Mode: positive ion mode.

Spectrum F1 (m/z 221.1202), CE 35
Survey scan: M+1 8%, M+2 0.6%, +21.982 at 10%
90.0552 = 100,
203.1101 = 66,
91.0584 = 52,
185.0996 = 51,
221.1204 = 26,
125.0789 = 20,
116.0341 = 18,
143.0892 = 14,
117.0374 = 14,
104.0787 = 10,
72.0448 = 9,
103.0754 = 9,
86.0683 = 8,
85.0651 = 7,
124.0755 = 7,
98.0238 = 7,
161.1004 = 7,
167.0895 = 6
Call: Ion formula C9H18NO5+; adduct and structure open. What was isolated is the M+1 isotope of that ion. RT 186 s.

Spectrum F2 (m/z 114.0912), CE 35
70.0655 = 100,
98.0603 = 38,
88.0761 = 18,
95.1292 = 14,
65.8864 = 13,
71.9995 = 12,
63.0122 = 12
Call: C6H12NO+; most likely C6H11NO as [M+H]+. No structure assigned. Estimated probability 0.70. The spectrum may be mixed. RT 195 s.
Chance of each structure for C6H11NO [M+H]+: 25% 2,4,5-trimethyl-2,5-dihydro-1,3-oxazole, CC1=NC(C)OC1C; 75% none of these
Peak assignments: 70.0655: C4H8N+ (C2H4O lost); 88.0761: C4H10NO+ (C2H2 lost); 98.0603: C5H8NO+ (CH4 lost)

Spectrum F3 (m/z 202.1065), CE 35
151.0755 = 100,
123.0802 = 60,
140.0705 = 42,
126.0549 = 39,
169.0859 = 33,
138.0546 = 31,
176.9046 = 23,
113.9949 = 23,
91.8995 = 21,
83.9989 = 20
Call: Ion formula C9H16NO4+; adduct and structure open. The spectrum may be mixed. RT 237 s.

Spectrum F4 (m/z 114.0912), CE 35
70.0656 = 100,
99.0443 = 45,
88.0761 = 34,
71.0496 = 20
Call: Ion formula C6H12NO+; adduct and structure open. Estimated probability 0.97. The spectrum may be mixed. RT 173 s.
Chance of each structure for C6H13NO2 [M+H-H2O]+: 26% 4-(2-Hydroxyethyl)morpholine, OCCN1CCOCC1; 74% none of these
Peak assignments: 70.0656: C4H8N+ (C2H4O lost); 71.0496: C4H7O+ (C2H5N lost); 88.0761: C4H10NO+ (C2H2 lost)

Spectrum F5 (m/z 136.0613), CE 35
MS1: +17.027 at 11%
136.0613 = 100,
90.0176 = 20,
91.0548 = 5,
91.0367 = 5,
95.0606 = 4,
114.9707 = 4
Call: Best ion formula, uncertain: C5H6N5+. RT 205 s.

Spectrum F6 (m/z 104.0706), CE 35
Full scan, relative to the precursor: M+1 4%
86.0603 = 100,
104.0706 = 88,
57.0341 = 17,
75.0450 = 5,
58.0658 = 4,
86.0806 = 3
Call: Tentatively 3-aminoisobutanoic acid, CC(CN)C(=O)O or a related isomer (C4H9NO2, [M+H]+). Estimated probability 0.68. RT 195 s.
Chance of each structure for C4H9NO2 [M+H]+: 39% 3-aminoisobutanoic acid, CC(CN)C(=O)O; 61% none of these
Peak assignments: 57.0341: C3H5O+ (CH5NO lost); 86.0603: C4H8NO+ (H2O lost); 104.0706: C4H10NO2+ (precursor)

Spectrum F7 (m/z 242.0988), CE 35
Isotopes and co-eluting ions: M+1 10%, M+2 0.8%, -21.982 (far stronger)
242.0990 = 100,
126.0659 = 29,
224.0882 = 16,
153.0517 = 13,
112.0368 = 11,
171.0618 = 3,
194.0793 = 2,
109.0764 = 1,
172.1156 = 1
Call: Tentatively pantothenic acid, CC(C)(CO)C(O)C(=O)NCCC(=O)O (C9H17NO5, [M+Na]+). Likely class: Organooxygen compounds. Estimated probability 0.68. RT 208 s.
Chance of each structure for C9H17NO5 [M+Na]+: 68% pantothenic acid, CC(C)(CO)C(O)C(=O)NCCC(=O)O; 5% CC(C)(CO)C(O)C(=O)OCCC(N)=O; 4% 3-[(2,4-dihydroxy-4-methylpentanoyl)amino]propanoic acid, CC(C)(O)CC(O)C(=O)NCCC(=O)O; 23% none of these
Peak assignments: 112.0368: C3H7NNaO2+; 153.0517: C6H10NaO3+ (C3H7NO2 lost); 171.0618: C6H12NaO4+ (C3H5NO lost); 194.0793: C8H13NNaO3+ (CH4O2 lost); 224.0882: C9H15NNaO4+ (H2O lost); 242.0990: C9H17NNaO5+ (precursor)

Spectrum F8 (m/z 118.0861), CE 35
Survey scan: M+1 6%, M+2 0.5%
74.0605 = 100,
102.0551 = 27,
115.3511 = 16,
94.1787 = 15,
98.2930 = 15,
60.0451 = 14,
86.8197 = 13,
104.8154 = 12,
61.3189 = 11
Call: Ion formula C5H12NO2+; adduct and structure open. Estimated probability 0.98. RT 179 s.
Peak assignments: 60.0451: C2H6NO+ (C3H6O lost); 74.0605: C3H8NO+ (C2H4O lost); 102.0551: C4H8NO2+ (CH4 lost)

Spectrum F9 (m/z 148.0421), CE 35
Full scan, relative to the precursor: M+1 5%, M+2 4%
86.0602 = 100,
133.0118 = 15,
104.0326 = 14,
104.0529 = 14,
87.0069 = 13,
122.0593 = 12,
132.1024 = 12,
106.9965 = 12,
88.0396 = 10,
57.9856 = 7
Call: Ion formula C5H10NO2S+; adduct and structure open. This scan alone may not settle the call. Estimated probability 0.95. RT 166 s.
Peak assignments: 86.0602: C4H8NO+ (CH2OS lost); 88.0396: C3H6NO2+ (C2H4S lost); 104.0529: C4H10NS+ (CO2 lost)

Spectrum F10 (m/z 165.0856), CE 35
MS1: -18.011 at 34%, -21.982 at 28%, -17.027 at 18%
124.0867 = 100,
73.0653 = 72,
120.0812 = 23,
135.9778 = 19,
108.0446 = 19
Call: Formula: undetermined. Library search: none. RT 192 s.

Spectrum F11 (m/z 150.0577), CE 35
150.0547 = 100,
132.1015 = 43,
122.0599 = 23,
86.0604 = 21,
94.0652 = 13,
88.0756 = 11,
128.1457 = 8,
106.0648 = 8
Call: By mass alone: 88.0756 C4H10NO+, 86.0604 C4H8NO+. Formula: undetermined. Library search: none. The spectrum may be mixed. RT 189 s.

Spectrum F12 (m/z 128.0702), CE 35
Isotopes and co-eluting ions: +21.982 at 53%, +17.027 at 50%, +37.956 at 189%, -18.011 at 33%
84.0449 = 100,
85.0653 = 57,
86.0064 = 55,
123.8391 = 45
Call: C6H10NO2+; most likely C6H9NO2 as [M+H]+. No structure assigned. Estimated probability 0.77. RT 227 s.
Peak assignments: 84.0449: C4H6NO+ (C2H4O lost); 85.0653: C5H9O+ (HNCO lost)

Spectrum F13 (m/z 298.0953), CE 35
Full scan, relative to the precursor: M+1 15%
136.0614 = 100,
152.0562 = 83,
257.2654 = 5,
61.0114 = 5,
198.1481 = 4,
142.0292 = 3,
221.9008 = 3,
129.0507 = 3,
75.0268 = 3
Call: Ion formula C11H16N5O3S+; adduct and structure open. This scan alone may not settle the call. Estimated probability 0.95. RT 218 s.
Chance of each structure for C11H15N5O3S [M+H]+: 24% 5'-methylthioadenosine, CSCC1OC(n2cnc3c(N)ncnc32)C(O)C1O; 5% CSC1C(O)C(CO)OC1n1cnc2c(N)ncnc21; 71% none of these
Peak assignments: 61.0114: C2H5S+; 136.0614: C5H6N5+; 152.0562: C5H6N5O+

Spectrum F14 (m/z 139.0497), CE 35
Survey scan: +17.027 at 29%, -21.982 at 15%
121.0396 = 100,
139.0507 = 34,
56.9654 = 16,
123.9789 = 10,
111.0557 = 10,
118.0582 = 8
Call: C6H7N2O2+; most likely C6H6N2O2 as [M+H]+. No structure assigned. Estimated probability 0.77. RT 192 s.
Chance of each structure for C6H6N2O2 [M+H]+: 32% Urocanic acid, O=C(O)C=Cc1cnc[nH]1; 11% 2-aminonicotinic acid, Nc1ncccc1C(=O)O; 10% Nicoxamat, O=C(NO)c1cccnc1; 3% O=C(CO)c1cnccn1 (in silico); 44% none of these
Peak assignments: 111.0557: C5H7N2O+ (CO lost); 121.0396: C6H5N2O+ (H2O lost); 139.0507: C6H7N2O2+ (precursor)

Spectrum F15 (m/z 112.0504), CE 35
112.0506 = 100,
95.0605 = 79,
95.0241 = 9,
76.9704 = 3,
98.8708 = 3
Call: Best ion formula, uncertain: C4H6N3O+. RT 205 s.

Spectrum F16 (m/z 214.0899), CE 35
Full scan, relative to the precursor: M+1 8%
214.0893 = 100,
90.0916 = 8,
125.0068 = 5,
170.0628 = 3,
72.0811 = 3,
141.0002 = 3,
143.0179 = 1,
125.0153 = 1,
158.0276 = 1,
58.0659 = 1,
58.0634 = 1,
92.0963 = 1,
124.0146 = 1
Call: Best ion formula, uncertain: C7H18NO4S+. What was isolated is the M+2 isotope of that ion. RT 234 s.

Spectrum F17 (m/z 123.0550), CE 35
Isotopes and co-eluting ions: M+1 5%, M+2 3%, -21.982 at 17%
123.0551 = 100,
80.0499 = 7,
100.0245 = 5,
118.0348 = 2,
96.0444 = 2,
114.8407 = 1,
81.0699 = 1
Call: Best ion formula, uncertain: C6H7N2O+. This scan alone may not settle the call. RT 211 s.

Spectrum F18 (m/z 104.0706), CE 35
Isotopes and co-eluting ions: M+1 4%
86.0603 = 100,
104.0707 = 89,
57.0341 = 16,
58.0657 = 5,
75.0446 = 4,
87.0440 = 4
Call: Tentatively 3-aminoisobutanoic acid, CC(CN)C(=O)O or a related isomer (C4H9NO2, [M+H]+). Estimated probability 0.70. RT 172 s.
Chance of each structure for C4H9NO2 [M+H]+: 40% 3-aminoisobutanoic acid, CC(CN)C(=O)O; 60% none of these
Peak assignments: 57.0341: C3H5O+ (CH5NO lost); 58.0657: C3H8N+ (CH2O2 lost); 75.0446: C3H7O2+ (CH3N lost); 86.0603: C4H8NO+ (H2O lost); 87.0440: C4H7O2+ (NH3 lost); 104.0707: C4H10NO2+ (precursor)

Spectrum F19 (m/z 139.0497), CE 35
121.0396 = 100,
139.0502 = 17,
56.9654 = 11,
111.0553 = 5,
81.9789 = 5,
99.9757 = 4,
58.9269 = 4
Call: C6H7N2O2+; most likely C6H6N2O2 as [M+H]+. No structure assigned. Estimated probability 0.70. The spectrum may be mixed. RT 163 s.
Chance of each structure for C6H6N2O2 [M+H]+: 46% Urocanic acid, O=C(O)C=Cc1cnc[nH]1; 8% 2-aminonicotinic acid, Nc1ncccc1C(=O)O; 8% Nicoxamat, O=C(NO)c1cccnc1; 38% none of these
Peak assignments: 111.0553: C5H7N2O+ (CO lost); 121.0396: C6H5N2O+ (H2O lost); 139.0502: C6H7N2O2+ (precursor)

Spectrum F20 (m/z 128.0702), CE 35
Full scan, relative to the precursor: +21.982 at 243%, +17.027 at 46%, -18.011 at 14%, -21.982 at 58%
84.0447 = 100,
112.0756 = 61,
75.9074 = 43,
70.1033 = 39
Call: C6H10NO2+; most likely C6H9NO2 as [M+H]+. No structure assigned. RT 199 s.

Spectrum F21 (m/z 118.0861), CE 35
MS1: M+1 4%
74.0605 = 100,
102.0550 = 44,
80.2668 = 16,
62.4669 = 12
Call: Ion formula C5H12NO2+; adduct and structure open. Estimated probability 0.99. RT 202 s.
Peak assignments: 74.0605: C3H8NO+ (C2H4O lost); 102.0550: C4H8NO2+ (CH4 lost)

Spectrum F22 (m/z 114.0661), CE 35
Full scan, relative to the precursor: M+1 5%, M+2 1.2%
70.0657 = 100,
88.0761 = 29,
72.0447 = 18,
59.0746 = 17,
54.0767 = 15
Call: C4H8N3O+; most likely C4H7N3O as [M+H]+. No structure assigned. RT 224 s.

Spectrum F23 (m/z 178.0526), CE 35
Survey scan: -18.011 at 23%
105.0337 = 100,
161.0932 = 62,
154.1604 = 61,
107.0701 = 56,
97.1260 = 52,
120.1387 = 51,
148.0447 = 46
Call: Best ion formula, uncertain: C6H12NO3S+. This scan alone may not settle the call. Much of the strong signal is not assigned to this ion. RT 179 s.

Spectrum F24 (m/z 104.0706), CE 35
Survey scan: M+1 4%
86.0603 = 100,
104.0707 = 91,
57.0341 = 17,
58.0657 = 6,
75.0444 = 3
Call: Tentatively 3-aminoisobutanoic acid, CC(CN)C(=O)O or a related isomer (C4H9NO2, [M+H]+). Estimated probability 0.70. RT 217 s.
Chance of each structure for C4H9NO2 [M+H]+: 40% 3-aminoisobutanoic acid, CC(CN)C(=O)O; 60% none of these
Peak assignments: 57.0341: C3H5O+ (CH5NO lost); 58.0657: C3H8N+ (CH2O2 lost); 86.0603: C4H8NO+ (H2O lost); 104.0707: C4H10NO2+ (precursor)

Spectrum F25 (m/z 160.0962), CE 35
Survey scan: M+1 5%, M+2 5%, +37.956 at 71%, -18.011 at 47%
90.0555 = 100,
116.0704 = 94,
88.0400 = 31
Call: C7H14NO3+; most likely C7H13NO3 as [M+H]+. No structure assigned. Likely class: Carboxylic acids and derivatives. Estimated probability 0.82. RT 176 s.
Peak assignments: 88.0400: C3H6NO2+ (C4H8O lost); 90.0555: C3H8NO2+ (C4H6O lost); 116.0704: C5H10NO2+ (C2H4O lost)

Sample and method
Organism: Mus musculus
Acquired on: Thermo Q Exactive Orbitrap
Preparation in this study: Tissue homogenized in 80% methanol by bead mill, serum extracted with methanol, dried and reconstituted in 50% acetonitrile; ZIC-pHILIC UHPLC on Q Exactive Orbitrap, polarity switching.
Genotype: wild type dam
Health: normal pregnancy (euglycemic)
Material: fetal brain
Treatment: 13C-glucose infusion of dam for 3 hours
Time: embryonic day 15
Project: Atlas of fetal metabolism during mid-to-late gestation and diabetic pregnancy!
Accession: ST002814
